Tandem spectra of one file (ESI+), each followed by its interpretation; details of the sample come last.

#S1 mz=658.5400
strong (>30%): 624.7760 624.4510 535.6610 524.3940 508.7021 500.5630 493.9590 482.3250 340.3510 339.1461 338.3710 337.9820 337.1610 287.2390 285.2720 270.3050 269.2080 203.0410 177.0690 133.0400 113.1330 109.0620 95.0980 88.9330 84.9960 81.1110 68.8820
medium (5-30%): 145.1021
Best ion formula, uncertain: C41H72NO5+. Another ion of the same compound would help confirm this. Much of the strong signal is not assigned to this ion. Elutes at 27.0 min.

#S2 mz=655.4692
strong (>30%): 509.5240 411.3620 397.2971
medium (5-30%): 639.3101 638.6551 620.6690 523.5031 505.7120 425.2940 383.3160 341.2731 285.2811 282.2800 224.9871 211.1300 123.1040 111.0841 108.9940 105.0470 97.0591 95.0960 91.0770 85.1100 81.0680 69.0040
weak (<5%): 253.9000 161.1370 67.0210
Best ion formula, uncertain: C39H68KO5+. Another ion of the same compound would help confirm this. Much of the strong signal is not assigned to this ion. Elutes at 27.0 min.

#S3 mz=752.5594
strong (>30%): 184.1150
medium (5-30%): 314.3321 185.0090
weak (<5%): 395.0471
Best ion formula, uncertain: C43H79NO7P+. A better scan would help confirm this. Much of the strong signal is not assigned to this ion. Elutes at 27.0 min.

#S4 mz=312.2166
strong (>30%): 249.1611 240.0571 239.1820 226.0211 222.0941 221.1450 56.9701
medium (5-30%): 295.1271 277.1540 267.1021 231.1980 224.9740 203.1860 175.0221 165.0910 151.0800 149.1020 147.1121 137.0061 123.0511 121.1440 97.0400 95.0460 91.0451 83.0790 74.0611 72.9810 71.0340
No annotation. Elutes at 27.0 min.

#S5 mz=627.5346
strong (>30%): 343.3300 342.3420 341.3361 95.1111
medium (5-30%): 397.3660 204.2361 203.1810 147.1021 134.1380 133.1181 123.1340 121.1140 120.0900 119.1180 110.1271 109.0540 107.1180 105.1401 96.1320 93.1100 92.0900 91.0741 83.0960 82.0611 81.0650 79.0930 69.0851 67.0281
Ion formula C41H71O4+; adduct and structure open. A better scan would help confirm this. Much of the strong signal is not assigned to this ion. Elutes at 27.0 min.

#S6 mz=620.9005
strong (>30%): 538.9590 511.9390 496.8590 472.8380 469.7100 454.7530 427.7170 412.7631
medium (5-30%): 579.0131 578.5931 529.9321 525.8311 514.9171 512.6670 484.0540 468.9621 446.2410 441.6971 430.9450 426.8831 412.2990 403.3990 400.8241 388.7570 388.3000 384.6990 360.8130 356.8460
Likely inorganic or metal-containing ion. Elutes at 27.0 min.

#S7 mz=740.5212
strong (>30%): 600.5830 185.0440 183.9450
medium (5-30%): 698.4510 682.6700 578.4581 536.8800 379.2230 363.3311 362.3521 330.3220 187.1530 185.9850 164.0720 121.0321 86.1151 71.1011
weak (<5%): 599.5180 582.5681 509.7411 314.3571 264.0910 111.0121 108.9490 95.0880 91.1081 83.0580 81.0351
Best ion formula, uncertain: C41H75NO8P+. A better scan would help confirm this. Much of the strong signal is not assigned to this ion. Elutes at 27.0 min.

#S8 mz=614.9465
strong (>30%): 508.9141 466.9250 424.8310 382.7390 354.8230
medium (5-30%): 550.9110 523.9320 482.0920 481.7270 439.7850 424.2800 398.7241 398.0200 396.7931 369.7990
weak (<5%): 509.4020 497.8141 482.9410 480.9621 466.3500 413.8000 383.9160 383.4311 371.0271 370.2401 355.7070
Likely inorganic or metal-containing ion. Elutes at 27.0 min.

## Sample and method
Source: Homo sapiens
Acquired on: Orbitrap Eclipse
Material: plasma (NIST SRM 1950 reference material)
Method: MS/MS in quadrupole linear ion trap
Title: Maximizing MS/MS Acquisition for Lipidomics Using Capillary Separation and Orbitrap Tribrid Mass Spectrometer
